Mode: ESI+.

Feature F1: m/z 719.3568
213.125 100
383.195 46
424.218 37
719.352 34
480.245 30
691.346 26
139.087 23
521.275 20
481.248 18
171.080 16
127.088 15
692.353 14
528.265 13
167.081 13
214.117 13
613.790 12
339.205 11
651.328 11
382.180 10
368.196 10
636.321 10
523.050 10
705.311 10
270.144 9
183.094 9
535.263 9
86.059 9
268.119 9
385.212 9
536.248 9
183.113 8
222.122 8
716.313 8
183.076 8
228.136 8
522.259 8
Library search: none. No formula scored well. Fragments with one fitting formula: 139.087 C7H11N2O+, 86.059 C4H8NO+. Observed at 2.4 min.

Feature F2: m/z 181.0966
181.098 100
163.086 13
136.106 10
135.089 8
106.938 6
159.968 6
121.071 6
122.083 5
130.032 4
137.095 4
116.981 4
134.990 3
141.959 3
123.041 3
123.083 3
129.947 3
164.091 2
Ion formula probably C9H13N2O2+. Observed at 2.2 min.

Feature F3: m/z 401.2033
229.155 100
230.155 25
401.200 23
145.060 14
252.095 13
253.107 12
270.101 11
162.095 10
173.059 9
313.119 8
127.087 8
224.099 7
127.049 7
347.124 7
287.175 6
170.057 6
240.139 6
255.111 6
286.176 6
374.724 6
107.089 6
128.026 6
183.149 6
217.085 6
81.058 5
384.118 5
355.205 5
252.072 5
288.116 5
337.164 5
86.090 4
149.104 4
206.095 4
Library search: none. No formula scored well. Fragments with one fitting formula: 127.087 C6H11N2O+, 127.049 C5H7N2O2+. Observed at 2.2 min.

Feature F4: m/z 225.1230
225.123 100 C11H17N2O3+ precursor
181.133 25 C10H17N2O+ loss of CO2
136.112 17 C9H14N+ loss of C2H3NO3
153.138 12 C9H17N2+ loss of C2O3
180.101 5 C10H14NO2+ loss of CH3NO
163.125 5
190.089 5
86.097 5 C5H12N+
189.103 4
197.107 3
140.027 3
201.100 3
134.096 3 C9H12N+ loss of C2H5NO3
207.114 3
156.108 3
108.064 3
114.091 3 C6H12NO+
146.093 3
179.119 3
113.962 2
152.034 2 C7H6NO3+ loss of C4H11N
198.139 2
122.023 2 C6H4NO2+
139.076 2 C8H11O2+ loss of C3H6N2O
148.978 2
182.135 2
110.030 2
164.954 2
164.071 2
178.052 2
134.036 2
137.114 2
208.098 2
158.098 1
Ion C11H17N2O3+, likely [M+H]+ of C11H16N2O3; structure open. Observed at 2.2 min.

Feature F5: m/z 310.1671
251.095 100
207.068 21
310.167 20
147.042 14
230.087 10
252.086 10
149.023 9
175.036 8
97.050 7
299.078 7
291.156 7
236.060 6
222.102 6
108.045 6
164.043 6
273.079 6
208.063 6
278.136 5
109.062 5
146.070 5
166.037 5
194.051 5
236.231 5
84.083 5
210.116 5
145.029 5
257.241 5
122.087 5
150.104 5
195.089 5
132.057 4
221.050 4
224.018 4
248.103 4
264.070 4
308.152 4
Ion formula probably C16H24NO5+. This scan alone may not settle the call. Some main peaks are unassigned, so the spectrum may be mixed. Observed at 2.3 min.

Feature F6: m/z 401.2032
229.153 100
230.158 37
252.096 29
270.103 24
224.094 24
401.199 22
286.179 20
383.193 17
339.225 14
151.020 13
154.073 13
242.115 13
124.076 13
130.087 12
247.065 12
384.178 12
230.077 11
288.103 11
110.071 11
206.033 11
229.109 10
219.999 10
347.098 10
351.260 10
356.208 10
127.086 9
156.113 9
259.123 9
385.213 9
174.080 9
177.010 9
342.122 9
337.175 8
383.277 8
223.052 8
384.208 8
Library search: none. No formula scored well. Losses from the precursor: H2O to 383.193. Fragments with one fitting formula: 130.087 C6H12NO2+, 124.076 C7H10NO+. Observed at 2.2 min.

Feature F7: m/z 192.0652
146.059 100 C9H8NO+ loss of CH2O2
128.049 25 C9H6N+ loss of CH2O2 + H2O
174.045 20
192.065 14 C10H10NO3+ precursor
84.079 11
133.040 10
99.001 10
118.062 9
162.110 9
132.041 8
135.046 8
120.076 8
121.965 7
147.079 6
90.908 4
Ion C10H10NO3+, likely [M+H]+ of C10H9NO3; structure open. Observed at 2.3 min.
Structure candidates for C10H9NO3 [M+H]+, most likely first: (2-oxo-2,3-dihydro-1H-indol-3-yl)acetic acid, O=C(O)CC1C(O)=Nc2ccccc21: 0.13; none of these: 0.87

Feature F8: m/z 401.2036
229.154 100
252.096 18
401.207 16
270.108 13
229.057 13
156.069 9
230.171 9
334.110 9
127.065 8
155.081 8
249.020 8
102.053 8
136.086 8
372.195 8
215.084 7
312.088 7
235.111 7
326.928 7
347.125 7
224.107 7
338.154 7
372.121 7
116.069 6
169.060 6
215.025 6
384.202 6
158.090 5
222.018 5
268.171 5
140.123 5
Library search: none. No formula scored well. Fragments with one fitting formula: 116.069 C5H10NO2+, 102.053 C4H8NO2+. Observed at 2.2 min.

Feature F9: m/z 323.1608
182.080 100 C9H12NO3+
164.071 47 C9H10NO2+
124.075 17 C7H10NO+
136.075 10 C8H10NO+
183.084 10
165.073 4
125.080 4
Ion formula probably C16H23N2O5+. Observed at 2.5 min.

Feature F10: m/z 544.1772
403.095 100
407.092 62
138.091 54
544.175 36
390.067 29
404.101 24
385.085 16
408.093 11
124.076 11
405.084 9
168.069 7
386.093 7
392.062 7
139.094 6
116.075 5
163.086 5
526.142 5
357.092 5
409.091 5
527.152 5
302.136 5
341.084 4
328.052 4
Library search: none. No formula scored well. Fragments with one fitting formula: 124.076 C7H10NO+. Observed at 2.4 min.

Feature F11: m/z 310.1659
251.092 100 C13H15O5+ loss of C3H9N
252.097 22
207.065 21 C11H11O4+
310.166 20 C16H24NO5+ precursor
175.037 15
163.034 14
91.054 12 C7H7+
119.049 10 C8H7O+
236.065 10 C12H12O5+•
164.091 8 C6H14NO4+
192.070 8
265.096 7
280.126 7
259.855 7
290.078 7
108.039 6
249.060 6
218.103 6
187.083 6
208.041 6
246.049 6
250.083 6
210.110 5 C11H16NO3+
253.102 5
264.039 5
174.032 5
179.070 5 C10H11O3+
211.061 5
215.025 5
275.944 5
266.092 5
130.090 5
203.031 5
217.145 5
238.088 5
253.080 5
Ion formula probably C16H24NO5+. Class: Cinnamic acids and derivatives. Observed at 2.4 min.

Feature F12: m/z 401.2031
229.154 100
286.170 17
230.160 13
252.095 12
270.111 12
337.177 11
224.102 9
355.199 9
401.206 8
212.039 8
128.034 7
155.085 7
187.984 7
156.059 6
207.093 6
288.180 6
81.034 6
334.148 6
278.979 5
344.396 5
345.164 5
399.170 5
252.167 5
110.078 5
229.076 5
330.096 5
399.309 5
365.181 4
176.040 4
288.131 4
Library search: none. No formula scored well. Fragments with one fitting formula: 155.085 C12H11+, 81.034 C5H5O+. Observed at 2.2 min.

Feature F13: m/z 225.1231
225.122 100 C11H17N2O3+ precursor
136.110 27
181.134 23 C10H17N2O+ loss of CO2
153.138 20 C9H17N2+ loss of C2O3
122.021 12
134.096 9 C9H12N+ loss of C2H5NO3
86.098 7
180.098 7
189.102 7 C11H13N2O+ loss of 2 H2O
182.137 5
80.051 4
207.111 4 C11H15N2O2+ loss of H2O
137.107 3 C8H13N2+ loss of C3H4O3
164.132 3
191.150 3
99.078 2
208.794 2
85.027 2 C4H5O2+
161.099 2
164.113 2
105.058 2
161.947 2
108.045 2 C6H6NO+
162.094 2
208.097 2 C11H14NO3+ loss of NH3
149.107 2 C9H13N2+ loss of C2H4O3
154.146 2
159.966 2
182.095 2
124.108 2
104.993 2
84.079 1
176.139 1
120.080 1 C8H10N+
99.946 1
Ion C11H17N2O3+, likely [M+H]+ of C11H16N2O3; structure open. This scan alone may not settle the call. Observed at 2.2 min.

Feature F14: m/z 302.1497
285.122 100 C16H17N2O3+ loss of NH3
159.091 79 C10H11N2+
132.078 16
302.150 15 C16H20N3O3+ precursor
160.092 13
130.063 12
170.061 11
115.052 11
257.126 11 C15H17N2O2+ loss of CH3NO
286.123 11
116.070 8 C5H10NO2+
118.060 6 C3H8N3O2+
142.064 6 C10H8N+
142.126 5
133.078 5
171.076 5 C7H11N2O3+
300.187 5
81.059 4
[M+H]+ of C16H19N3O3; a weak lead is trp-pro, NC(Cc1c[nH]c2ccccc12)C(=O)N1CCCC1C(=O)O or something close to it. This scan alone may not settle the call. Observed at 2.4 min.
Structure candidates for C16H19N3O3 [M+H]+, most likely first: trp-pro, NC(Cc1c[nH]c2ccccc12)C(=O)N1CCCC1C(=O)O: 0.46; NC(Cc1cc2ccccc2[nH]1)C(=O)N1CCCC1C(=O)O: 0.05; none of these: 0.49

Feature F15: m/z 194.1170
120.080 100 C8H10N+ phenylalanine immonium
194.118 28 C11H16NO2+ precursor
103.052 10
Likely Ethyl L-phenylalanate, CCOC(=O)C(N)Cc1ccccc1 (C11H15NO2, [M+H]+). This scan alone may not settle the call. Observed at 2.4 min.
Structure candidates for C11H15NO2 [M+H]+, most likely first: Ethyl L-phenylalanate, CCOC(=O)C(N)Cc1ccccc1: 0.76; none of these: 0.24

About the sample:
Sample origin: Homo sapiens
MS platform: maXis
Study design: Fecal samples from a twin cohort were analysed by untargeted LC-MS to find non-invasive biomarkers of disease severity in non-alcoholic fatty liver disease. Healthy participants are compared with people with liver cirrhosis.
Clinical group: healthy
Extract: methanol-water (1:1)
Method: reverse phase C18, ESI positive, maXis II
Material: feces
Title: twin study
Tags: fecal, NAFLD, twins
Repository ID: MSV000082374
